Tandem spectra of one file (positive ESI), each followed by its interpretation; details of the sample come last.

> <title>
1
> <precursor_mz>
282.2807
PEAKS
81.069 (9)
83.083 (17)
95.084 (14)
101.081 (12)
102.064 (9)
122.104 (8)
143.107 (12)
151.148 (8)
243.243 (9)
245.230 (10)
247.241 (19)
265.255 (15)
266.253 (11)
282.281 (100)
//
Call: Best ion formula, uncertain: C18H36NO+. tR 5.2 min.

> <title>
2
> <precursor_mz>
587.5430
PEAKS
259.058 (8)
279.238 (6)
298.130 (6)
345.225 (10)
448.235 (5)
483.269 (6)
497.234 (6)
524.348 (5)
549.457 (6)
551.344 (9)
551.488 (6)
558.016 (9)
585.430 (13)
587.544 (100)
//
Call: Best ion formula, uncertain: C36H72N2NaO2+. This ion alone may not settle the call. tR 5.2 min.

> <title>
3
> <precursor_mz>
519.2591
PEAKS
81.067 (19)
95.083 (21)
109.099 (24) = C8H13+
151.040 (26) = C8H7O3+
161.097 (28) = C11H13O+
171.117 (14) = C13H15+
186.102 (16)
261.150 (13) = C16H21O3+
307.206 (28) = C22H27O+
325.216 (100) = C22H29O2+
326.224 (27)
343.228 (88) = C22H31O3+
344.232 (44)
368.227 (13)
//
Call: Best ion formula, uncertain: C28H39O9+. This scan alone may not settle the call. tR 4.3 min.

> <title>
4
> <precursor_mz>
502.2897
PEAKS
82.944 (14)
145.982 (11)
189.170 (15)
339.289 (16)
361.220 (14)
439.205 (10)
441.235 (15) = C21H39NaO6P+ (loss of C2H7NO)
459.248 (100) = C21H41NaO7P+ (loss of C2H5N)
461.260 (18)
465.226 (12)
484.339 (13)
494.730 (10)
499.239 (9)
502.293 (60) = precursor
//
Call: Tentatively the lipid LPE 18:1 (C23H46NO7P, [M+Na]+). tR 4.4 min.

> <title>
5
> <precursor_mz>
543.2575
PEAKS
100.989 (3)
199.020 (12) = C6H8NaO6+
211.910 (3)
280.232 (3)
349.218 (5)
350.212 (3)
352.988 (3)
365.210 (6)
367.224 (41)
368.229 (18)
369.239 (7)
477.274 (3)
541.535 (3)
543.260 (100) = precursor
//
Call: Best ion formula, uncertain: C28H40NaO9+. tR 4.4 min.

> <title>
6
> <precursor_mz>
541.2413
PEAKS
189.007 (2)
199.024 (4) = C8H7O6+
202.177 (2)
262.097 (3)
348.192 (2)
365.210 (44)
366.214 (14)
381.172 (4)
406.973 (2)
463.534 (2)
508.290 (2)
518.005 (3)
523.733 (2)
541.240 (100) = precursor
//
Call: Best ion formula, uncertain: C28H38NaO9+. tR 4.3 min.

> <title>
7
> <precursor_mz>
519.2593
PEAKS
95.086 (18) = C7H11+
109.099 (32)
133.029 (23) = C8H5O2+
147.079 (18) = C10H11O+
151.038 (60) = C8H7O3+
229.131 (15)
307.211 (28) = C15H31O6+
325.216 (100) = C22H29O2+
343.226 (76) = C22H31O3+
344.229 (33)
402.991 (16)
465.226 (20) = C28H33O6+ (loss of 3 H2O)
501.244 (15) = C28H37O8+ (loss of H2O)
502.249 (15)
//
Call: Best ion formula, uncertain: C28H39O9+. tR 4.3 min.

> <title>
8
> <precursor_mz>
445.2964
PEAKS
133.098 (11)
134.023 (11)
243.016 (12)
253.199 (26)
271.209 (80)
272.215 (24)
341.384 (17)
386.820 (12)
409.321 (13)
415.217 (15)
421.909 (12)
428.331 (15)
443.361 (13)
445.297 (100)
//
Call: Ion formula C27H41O5+; adduct and structure open. This scan alone may not settle the call. Some main peaks are unassigned, so the spectrum may be mixed. tR 4.5 min.

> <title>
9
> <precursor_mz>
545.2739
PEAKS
175.025 (5) = C6H7O6+
199.023 (14) = C8H7O6+
200.033 (4)
268.942 (7)
310.238 (5)
319.353 (5)
349.430 (4)
351.228 (6)
369.240 (39)
370.244 (10)
421.986 (5)
475.043 (6)
502.771 (5)
545.274 (100) = precursor
//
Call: Likely formula C28H42O9 ([M+Na]+, ion C28H42NaO9+). This scan alone may not settle the call. tR 4.7 min.

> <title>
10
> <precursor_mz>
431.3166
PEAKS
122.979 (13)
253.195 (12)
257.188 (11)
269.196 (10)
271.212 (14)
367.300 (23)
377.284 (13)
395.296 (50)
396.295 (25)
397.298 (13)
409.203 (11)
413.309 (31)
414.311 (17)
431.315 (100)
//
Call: Best ion formula, uncertain: C27H43O4+. tR 4.4 min.

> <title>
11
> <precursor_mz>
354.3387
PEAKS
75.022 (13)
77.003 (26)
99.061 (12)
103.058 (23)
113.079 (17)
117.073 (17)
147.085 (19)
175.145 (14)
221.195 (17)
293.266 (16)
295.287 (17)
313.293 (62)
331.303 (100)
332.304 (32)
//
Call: Ion formula C22H44NO2+; adduct and structure open. This scan alone may not settle the call. Some main peaks are unassigned, so the spectrum may be mixed. tR 5.3 min.

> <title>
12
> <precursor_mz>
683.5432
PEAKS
301.214 (11)
351.251 (11)
353.270 (100) = C21H37O4+
354.268 (6)
359.773 (8)
381.292 (11) = C21H42NaO4+
409.166 (7)
513.361 (8)
515.903 (10)
517.396 (7)
537.472 (7)
541.791 (7)
614.385 (10)
666.608 (9)
//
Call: Ion formula C38H76NaO8+; adduct and structure open. This scan alone may not settle the call. tR 5.2 min.

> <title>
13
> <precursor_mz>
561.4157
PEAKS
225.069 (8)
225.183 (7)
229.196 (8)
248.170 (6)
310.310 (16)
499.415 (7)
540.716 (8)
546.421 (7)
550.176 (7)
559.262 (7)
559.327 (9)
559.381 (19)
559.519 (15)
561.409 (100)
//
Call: Best ion formula, uncertain: C34H57O6+. This scan alone may not settle the call. tR 5.3 min.

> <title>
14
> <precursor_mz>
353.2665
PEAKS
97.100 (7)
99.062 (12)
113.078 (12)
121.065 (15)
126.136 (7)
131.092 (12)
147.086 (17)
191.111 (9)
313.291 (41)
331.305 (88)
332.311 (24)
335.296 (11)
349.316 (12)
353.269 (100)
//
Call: Best ion formula, uncertain: C19H38NaO4+. This ion alone may not settle the call. Some main peaks are unassigned, so the spectrum may be mixed. tR 5.2 min.

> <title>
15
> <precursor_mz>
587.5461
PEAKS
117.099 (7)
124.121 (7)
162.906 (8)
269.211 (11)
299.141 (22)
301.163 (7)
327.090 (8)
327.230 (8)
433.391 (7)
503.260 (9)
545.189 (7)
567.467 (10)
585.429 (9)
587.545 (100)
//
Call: Best ion formula, uncertain: C36H72N2NaO2+. This ion alone may not settle the call. tR 5.4 min.

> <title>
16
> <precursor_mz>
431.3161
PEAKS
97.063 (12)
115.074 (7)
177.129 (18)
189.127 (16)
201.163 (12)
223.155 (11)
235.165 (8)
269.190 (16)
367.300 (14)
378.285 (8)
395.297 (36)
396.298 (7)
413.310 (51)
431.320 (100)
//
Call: Losses from the precursor: CH2O2 + H2O to 367.300. No formula scored well. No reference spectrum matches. tR 4.4 min.

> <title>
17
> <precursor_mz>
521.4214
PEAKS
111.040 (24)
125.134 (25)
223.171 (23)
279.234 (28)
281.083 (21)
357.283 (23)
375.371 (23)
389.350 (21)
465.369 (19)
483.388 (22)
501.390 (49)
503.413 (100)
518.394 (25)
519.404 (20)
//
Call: Best ion formula, uncertain: C32H57O5+. This scan alone may not settle the call. tR 5.3 min.

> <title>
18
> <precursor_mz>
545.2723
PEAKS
111.045 (1)
179.025 (1)
199.019 (9) = C6H8NaO6+
303.209 (1)
347.255 (1)
351.227 (3)
366.747 (2)
369.241 (31)
370.245 (7)
371.271 (2)
372.785 (1)
460.552 (1)
542.262 (1)
545.273 (100) = precursor
//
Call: Likely formula C28H42O9 ([M+Na]+, ion C28H42NaO9+). tR 4.7 min.

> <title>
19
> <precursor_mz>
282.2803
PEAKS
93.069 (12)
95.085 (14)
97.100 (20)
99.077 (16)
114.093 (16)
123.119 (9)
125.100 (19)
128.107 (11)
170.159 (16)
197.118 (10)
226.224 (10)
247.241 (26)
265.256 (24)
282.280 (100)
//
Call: Probably FA 18:1 amide, C18H35NO, as [M+H]+. tR 5.2 min.

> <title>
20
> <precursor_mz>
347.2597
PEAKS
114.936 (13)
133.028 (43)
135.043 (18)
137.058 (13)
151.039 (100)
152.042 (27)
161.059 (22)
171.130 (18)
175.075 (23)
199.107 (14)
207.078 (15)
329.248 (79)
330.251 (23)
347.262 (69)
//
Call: Losses from the precursor: H2O to 329.248. Formula candidates: C22H35O3+ 0.86. If C22H35O3+: peaks explained: 329.248 C22H33O2+, 175.075 C11H11O2+, 161.059 C10H9O2+, 151.039 C8H7O3+, 137.058 C8H9O2+, 135.043 C8H7O2+, 133.028 C8H5O2+. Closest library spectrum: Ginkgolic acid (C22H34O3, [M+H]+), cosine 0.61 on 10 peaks; too weak to name it. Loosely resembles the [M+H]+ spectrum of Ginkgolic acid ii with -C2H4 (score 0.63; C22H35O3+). tR 4.6 min.

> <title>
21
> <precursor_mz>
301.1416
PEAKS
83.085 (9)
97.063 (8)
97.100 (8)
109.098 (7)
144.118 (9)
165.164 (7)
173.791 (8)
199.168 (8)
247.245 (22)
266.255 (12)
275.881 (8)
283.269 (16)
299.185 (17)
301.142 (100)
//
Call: Best ion formula, uncertain: C16H22NaO4+. This scan alone may not settle the call. tR 4.7 min.

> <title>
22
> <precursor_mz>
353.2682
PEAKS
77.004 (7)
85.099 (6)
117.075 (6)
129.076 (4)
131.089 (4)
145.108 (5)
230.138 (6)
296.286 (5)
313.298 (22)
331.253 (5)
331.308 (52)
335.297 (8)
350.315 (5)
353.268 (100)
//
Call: Best ion formula, uncertain: C19H38NaO4+. This ion alone may not settle the call. tR 5.2 min.

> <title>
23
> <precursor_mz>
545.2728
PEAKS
181.013 (2) = C8H5O5+
199.022 (6)
212.988 (2)
226.953 (2)
264.792 (2)
272.069 (2)
367.130 (3)
369.241 (35)
370.246 (7)
371.243 (7)
407.223 (2)
541.229 (2)
543.338 (7)
545.273 (100) = precursor
//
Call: Likely formula C28H42O9 ([M+Na]+, ion C28H42NaO9+). This scan alone may not settle the call. tR 4.6 min.

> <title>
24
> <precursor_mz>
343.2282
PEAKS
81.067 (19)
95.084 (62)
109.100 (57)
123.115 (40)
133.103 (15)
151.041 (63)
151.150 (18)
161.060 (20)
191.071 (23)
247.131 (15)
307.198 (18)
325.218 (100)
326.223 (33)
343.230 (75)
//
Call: Losses from the precursor: H2O to 325.218. Formula candidates: C19H35O3S+ 0.24. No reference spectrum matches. tR 4.3 min.

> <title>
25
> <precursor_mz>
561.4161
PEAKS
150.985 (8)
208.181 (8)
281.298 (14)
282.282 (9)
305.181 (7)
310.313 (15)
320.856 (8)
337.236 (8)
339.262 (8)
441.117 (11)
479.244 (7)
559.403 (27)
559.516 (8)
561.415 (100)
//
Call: Best ion formula, uncertain: C32H58NaO6+. This scan alone may not settle the call. tR 5.3 min.

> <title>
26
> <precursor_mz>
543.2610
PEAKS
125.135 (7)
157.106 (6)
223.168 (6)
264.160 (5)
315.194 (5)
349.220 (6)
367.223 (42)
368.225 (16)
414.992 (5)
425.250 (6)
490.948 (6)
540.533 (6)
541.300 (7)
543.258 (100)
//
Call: Best ion formula, uncertain: C28H40NaO9+. This scan alone may not settle the call. tR 4.5 min.

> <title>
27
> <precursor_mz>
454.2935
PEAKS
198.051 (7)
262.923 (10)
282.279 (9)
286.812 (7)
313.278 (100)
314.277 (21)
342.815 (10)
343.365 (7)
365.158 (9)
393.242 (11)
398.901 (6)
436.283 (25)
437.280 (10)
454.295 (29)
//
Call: Ion formula C21H45NO7P+; adduct and structure open. This scan alone may not settle the call. Some main peaks are unassigned, so the spectrum may be mixed. tR 4.3 min.

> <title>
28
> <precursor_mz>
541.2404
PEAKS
199.024 (5) = C8H7O6+
308.158 (3)
332.931 (2)
347.190 (3)
360.778 (2)
365.210 (53)
366.209 (14)
369.747 (4)
399.184 (5)
448.072 (2)
494.198 (2)
500.100 (3)
538.233 (2)
541.242 (100) = precursor
//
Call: Best ion formula, uncertain: C28H38NaO9+. This ion alone may not settle the call. tR 4.3 min.

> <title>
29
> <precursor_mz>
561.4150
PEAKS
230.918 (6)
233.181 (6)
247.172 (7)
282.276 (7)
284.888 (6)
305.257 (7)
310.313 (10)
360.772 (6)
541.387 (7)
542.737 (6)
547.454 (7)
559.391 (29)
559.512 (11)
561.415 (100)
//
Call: Best ion formula, uncertain: C32H58NaO6+. This scan alone may not settle the call. tR 5.3 min.

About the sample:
Species: Homo sapiens
Instrument: maXis
Title: DrugMetabolism
Tags: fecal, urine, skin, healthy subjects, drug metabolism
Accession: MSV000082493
